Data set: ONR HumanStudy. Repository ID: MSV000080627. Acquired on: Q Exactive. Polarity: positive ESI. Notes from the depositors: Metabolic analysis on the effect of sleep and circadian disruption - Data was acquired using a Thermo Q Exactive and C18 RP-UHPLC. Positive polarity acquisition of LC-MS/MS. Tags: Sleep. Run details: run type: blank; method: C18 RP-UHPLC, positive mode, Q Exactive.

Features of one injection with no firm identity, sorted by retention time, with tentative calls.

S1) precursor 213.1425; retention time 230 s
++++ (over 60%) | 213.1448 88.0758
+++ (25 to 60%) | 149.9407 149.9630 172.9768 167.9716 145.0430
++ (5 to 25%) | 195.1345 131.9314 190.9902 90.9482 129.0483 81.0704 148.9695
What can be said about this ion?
Unknown.

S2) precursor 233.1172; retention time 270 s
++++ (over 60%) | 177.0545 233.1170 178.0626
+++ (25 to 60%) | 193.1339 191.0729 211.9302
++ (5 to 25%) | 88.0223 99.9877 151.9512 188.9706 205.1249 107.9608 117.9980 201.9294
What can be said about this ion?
Ion formula probably C14H17O3+.

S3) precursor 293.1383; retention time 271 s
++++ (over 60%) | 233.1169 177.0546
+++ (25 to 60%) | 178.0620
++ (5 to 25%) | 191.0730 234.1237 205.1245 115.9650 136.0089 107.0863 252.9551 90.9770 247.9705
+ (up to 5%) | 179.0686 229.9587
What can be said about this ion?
Likely formula C16H20O5 ([M+H]+, ion C16H21O5+).
Assigned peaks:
- m/z 107.0863 C8H11+
- m/z 177.0546 C10H9O3+
- m/z 178.0620 C10H10O3+•
- m/z 233.1169 C14H17O3+ loss of C2H4O2
- m/z 234.1237 C14H18O3+•
